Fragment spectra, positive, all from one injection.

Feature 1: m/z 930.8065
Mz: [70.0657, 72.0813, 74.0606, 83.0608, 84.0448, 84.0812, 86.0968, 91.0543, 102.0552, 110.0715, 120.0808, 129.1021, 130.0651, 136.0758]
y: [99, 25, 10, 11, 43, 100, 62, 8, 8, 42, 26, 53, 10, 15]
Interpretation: Small ions: 130.0651 C9H8N+, 120.0808 C8H10N+, 110.0715 C5H8N3+, 102.0552 C4H8NO2+, 91.0543 C7H7+, 86.0968 C5H12N+, 84.0812 C5H10N+, 84.0448 C4H6NO+, 83.0608 C4H7N2+, 74.0606 C3H8NO+, 72.0813 C4H10N+, 70.0657 C4H8N+. Commonly read as 120.0808 (phenylalanine immonium), 110.0715 (histidine immonium), 86.0968 (leucine or isoleucine immonium), though other structures fit. RT = 6.1 min

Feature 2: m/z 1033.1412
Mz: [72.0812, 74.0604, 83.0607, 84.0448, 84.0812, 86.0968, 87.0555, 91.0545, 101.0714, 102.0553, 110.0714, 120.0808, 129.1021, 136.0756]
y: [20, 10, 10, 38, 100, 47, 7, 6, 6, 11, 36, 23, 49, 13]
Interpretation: Small ions: 120.0808 C8H10N+, 110.0714 C5H8N3+, 102.0553 C4H8NO2+, 101.0714 C4H9N2O+, 91.0545 C7H7+, 87.0555 C3H7N2O+, 86.0968 C5H12N+, 84.0812 C5H10N+, 84.0448 C4H6NO+, 83.0607 C4H7N2+, 74.0604 C3H8NO+, 72.0812 C4H10N+. Commonly read as 120.0808 (phenylalanine immonium), 110.0714 (histidine immonium), 86.0968 (leucine or isoleucine immonium), though other structures fit. RT = 6.1 min

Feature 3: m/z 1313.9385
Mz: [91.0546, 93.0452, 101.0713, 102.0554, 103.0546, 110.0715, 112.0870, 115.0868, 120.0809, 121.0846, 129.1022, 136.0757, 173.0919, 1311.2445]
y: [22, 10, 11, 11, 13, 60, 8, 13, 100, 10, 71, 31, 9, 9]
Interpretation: Small ions: 173.0919 C7H13N2O3+, 120.0809 C8H10N+, 115.0868 C5H11N2O+, 112.0870 C5H10N3+, 110.0715 C5H8N3+, 103.0546 C8H7+, 102.0554 C4H8NO2+, 101.0713 C4H9N2O+, 93.0452 C5H5N2+, 91.0546 C7H7+. Commonly read as 120.0809 (phenylalanine immonium), 110.0715 (histidine immonium), 91.0546 (benzyl or tropylium), though other structures fit. RT = 6.1 min

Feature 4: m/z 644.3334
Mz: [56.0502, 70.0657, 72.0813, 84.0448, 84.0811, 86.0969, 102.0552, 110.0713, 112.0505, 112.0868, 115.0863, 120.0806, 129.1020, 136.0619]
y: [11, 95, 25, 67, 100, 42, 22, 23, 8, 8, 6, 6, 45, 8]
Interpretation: Candidate ion formulas, none certain: C25H50N5O14+ (score 0.18, explains 89%). Small ions: 120.0806 C8H10N+, 115.0863 C5H11N2O+, 112.0868 C5H10N3+, 112.0505 C4H6N3O+, 110.0713 C5H8N3+, 102.0552 C4H8NO2+, 86.0969 C5H12N+, 84.0811 C5H10N+, 84.0448 C4H6NO+, 72.0813 C4H10N+, 70.0657 C4H8N+, 56.0502 C3H6N+. Commonly read as 110.0713 (histidine immonium), 86.0969 (leucine or isoleucine immonium), 84.0811 (lysine or pipecolate immonium), though other structures fit. RT = 6.1 min

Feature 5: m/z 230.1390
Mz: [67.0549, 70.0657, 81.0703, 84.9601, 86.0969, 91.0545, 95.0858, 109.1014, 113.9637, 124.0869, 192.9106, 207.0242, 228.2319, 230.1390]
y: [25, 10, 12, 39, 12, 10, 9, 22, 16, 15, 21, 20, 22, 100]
annotation: ["C5H7+", "C4H8N+", "C6H9+", null, "C5H12N+", "C7H7+", "C7H11+", "C8H13+", null, null, null, null, null, "C11H20NO4+ (precursor)"]
Interpretation: Best ion formula, uncertain: C11H20NO4+. RT = 6.1 min

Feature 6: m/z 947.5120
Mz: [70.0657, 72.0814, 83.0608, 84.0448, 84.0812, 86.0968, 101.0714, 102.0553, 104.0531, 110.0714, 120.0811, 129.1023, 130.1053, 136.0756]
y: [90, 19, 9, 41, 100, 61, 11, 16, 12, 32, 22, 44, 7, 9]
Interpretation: Small ions: 120.0811 C8H10N+, 110.0714 C5H8N3+, 102.0553 C4H8NO2+, 101.0714 C4H9N2O+, 86.0968 C5H12N+, 84.0812 C5H10N+, 84.0448 C4H6NO+, 83.0608 C4H7N2+, 72.0814 C4H10N+, 70.0657 C4H8N+. Commonly read as 120.0811 (phenylalanine immonium), 110.0714 (histidine immonium), 86.0968 (leucine or isoleucine immonium), though other structures fit. RT = 6.2 min

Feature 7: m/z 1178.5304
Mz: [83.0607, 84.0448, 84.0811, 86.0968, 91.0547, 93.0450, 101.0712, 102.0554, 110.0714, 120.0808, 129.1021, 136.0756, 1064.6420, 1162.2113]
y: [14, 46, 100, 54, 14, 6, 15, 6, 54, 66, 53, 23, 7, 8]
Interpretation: Small ions: 120.0808 C8H10N+, 110.0714 C5H8N3+, 102.0554 C4H8NO2+, 101.0712 C4H9N2O+, 93.0450 C5H5N2+, 91.0547 C7H7+, 86.0968 C5H12N+, 84.0811 C5H10N+, 84.0448 C4H6NO+, 83.0607 C4H7N2+. Commonly read as 120.0808 (phenylalanine immonium), 110.0714 (histidine immonium), 86.0968 (leucine or isoleucine immonium), though other structures fit. RT = 6.2 min

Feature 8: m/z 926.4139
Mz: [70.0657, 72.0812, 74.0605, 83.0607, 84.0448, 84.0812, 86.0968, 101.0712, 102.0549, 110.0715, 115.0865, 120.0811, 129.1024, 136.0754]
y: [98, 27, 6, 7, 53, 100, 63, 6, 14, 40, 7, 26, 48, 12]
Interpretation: Small ions: 120.0811 C8H10N+, 115.0865 C5H11N2O+, 110.0715 C5H8N3+, 102.0549 C4H8NO2+, 101.0712 C4H9N2O+, 86.0968 C5H12N+, 84.0812 C5H10N+, 84.0448 C4H6NO+, 83.0607 C4H7N2+, 74.0605 C3H8NO+, 72.0812 C4H10N+, 70.0657 C4H8N+. Commonly read as 120.0811 (phenylalanine immonium), 110.0715 (histidine immonium), 86.0968 (leucine or isoleucine immonium), though other structures fit. RT = 6.2 min

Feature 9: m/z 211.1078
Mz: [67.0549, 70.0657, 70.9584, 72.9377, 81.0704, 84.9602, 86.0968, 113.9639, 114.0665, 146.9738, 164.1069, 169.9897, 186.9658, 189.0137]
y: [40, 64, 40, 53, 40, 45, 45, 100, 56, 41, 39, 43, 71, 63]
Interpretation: Best ion formula, uncertain: C10H15N2O3+. RT = 6.3 min

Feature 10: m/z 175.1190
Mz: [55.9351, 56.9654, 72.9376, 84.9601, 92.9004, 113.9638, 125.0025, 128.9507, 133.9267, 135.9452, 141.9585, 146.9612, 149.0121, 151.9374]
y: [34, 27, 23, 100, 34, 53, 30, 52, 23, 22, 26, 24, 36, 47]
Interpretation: Best ion formula, uncertain: C6H15N4O2+. This spectrum alone may not be enough to confirm it. Much of the strong signal is not assigned to this ion. RT = 6.5 min

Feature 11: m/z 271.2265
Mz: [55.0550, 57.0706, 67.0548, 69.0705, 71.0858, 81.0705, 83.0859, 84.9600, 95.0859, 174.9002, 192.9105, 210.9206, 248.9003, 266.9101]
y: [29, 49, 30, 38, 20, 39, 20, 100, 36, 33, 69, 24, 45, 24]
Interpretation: Best ion formula, uncertain: C16H31O3+. RT = 6.7 min

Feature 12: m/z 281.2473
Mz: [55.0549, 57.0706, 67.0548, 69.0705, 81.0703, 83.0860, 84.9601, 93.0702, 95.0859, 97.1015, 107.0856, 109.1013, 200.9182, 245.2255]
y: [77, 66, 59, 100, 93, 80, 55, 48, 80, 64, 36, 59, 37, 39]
annotation: ["C4H7+", "C4H9+", "C5H7+", "C5H9+", "C6H9+", "C6H11+", null, "C7H9+", "C7H11+", "C7H13+", "C8H11+", "C8H13+", null, null]
Interpretation: Ion formula C18H33O2+; adduct and structure open. Likely class: Fatty Acyls. RT = 6.8 min

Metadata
Species: Mus musculus
MS platform: Q Exactive Plus
Time: 17 days after infection
Method: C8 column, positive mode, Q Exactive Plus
Material: oesophagus
Health: acute Chagas disease
Treatment: infected, benznidazole
Strain: C3H/HeJ
Title: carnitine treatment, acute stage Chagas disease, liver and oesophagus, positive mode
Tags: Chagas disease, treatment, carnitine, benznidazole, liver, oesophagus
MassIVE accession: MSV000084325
